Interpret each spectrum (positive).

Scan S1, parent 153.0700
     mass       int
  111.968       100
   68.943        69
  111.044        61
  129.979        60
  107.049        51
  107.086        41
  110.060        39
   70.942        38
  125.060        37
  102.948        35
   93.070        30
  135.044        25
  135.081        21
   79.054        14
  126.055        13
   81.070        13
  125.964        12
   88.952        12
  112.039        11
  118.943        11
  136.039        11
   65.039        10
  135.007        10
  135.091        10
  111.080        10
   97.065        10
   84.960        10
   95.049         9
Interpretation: Unassigned. RT 0.0 min.

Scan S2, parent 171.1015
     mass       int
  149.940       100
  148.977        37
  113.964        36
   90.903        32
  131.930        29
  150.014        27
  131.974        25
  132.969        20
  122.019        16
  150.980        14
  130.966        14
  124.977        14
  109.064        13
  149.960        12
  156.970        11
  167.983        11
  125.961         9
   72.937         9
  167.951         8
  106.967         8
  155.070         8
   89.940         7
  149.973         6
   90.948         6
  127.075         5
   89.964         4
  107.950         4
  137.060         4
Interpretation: Ion formula probably C9H15O3+. The call may need more than this one scan. Some main peaks are unassigned, so the spectrum may be mixed. RT 0.1 min.

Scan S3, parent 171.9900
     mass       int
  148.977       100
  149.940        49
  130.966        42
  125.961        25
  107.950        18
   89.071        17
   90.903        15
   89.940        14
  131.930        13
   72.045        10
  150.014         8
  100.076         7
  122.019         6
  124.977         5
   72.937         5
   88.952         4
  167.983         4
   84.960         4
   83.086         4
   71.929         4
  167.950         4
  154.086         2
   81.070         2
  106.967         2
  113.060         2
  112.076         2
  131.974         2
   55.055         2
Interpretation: Reads as inorganic or metal-containing ion. RT 0.2 min.

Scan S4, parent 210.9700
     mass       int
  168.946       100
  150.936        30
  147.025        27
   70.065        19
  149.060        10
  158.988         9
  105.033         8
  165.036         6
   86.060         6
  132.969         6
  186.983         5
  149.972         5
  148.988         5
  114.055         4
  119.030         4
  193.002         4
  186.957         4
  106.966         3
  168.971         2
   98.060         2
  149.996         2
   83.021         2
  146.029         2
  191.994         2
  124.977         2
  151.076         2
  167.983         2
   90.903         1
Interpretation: Reads as inorganic or metal-containing ion. RT 0.2 min.

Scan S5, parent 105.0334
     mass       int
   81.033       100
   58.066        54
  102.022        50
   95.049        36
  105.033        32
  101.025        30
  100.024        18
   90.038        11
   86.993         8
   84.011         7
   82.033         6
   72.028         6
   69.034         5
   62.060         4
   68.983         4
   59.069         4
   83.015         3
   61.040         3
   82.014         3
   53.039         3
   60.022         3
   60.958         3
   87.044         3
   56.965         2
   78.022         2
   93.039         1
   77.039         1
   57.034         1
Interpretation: Ion formula probably C7H5O+. Some main peaks are unassigned, so the spectrum may be mixed. RT 0.2 min.

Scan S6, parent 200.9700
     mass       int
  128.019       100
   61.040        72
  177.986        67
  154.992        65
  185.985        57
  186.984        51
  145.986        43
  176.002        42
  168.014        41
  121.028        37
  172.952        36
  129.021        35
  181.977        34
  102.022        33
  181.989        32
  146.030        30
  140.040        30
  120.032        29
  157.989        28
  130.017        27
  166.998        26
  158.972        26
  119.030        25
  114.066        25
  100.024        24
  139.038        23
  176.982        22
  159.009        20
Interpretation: Unassigned. RT 0.2 min.

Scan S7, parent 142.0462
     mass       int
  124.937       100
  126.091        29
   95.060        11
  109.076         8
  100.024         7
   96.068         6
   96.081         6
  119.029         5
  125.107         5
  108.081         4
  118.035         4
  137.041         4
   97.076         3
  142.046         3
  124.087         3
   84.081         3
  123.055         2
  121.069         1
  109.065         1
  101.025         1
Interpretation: No confident match or formula. RT 0.2 min.

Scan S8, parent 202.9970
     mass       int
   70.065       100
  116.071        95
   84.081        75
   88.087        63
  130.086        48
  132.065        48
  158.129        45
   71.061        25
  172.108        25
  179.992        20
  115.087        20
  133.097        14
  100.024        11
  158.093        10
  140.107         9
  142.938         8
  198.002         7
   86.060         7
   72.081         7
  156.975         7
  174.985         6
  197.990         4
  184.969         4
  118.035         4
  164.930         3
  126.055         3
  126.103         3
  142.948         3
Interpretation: Not annotated. RT 0.2 min.

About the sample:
Sample origin: Homo sapiens
MS platform: Q Exactive
Preparation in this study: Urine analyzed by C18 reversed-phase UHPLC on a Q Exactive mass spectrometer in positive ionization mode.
Clinical group: healthy
Method: C18 RP-UHPLC positive mode, Q Exactive
Material: urine
Dataset: SEED Grants - - Urine
Keywords: GNPS, Urine, SEED Grants, Metabolomics
